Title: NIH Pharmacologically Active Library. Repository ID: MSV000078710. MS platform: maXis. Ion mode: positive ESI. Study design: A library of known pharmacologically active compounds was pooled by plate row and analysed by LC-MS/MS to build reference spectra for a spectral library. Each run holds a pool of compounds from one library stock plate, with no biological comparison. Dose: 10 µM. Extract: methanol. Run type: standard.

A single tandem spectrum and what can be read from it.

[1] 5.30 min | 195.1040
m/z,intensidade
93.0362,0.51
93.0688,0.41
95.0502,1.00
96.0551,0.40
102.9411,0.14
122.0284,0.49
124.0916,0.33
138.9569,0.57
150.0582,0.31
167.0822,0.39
Best ion formula, uncertain: C11H15O3+. A better scan would help confirm this. Some main peaks are unassigned, so the spectrum may be mixed.
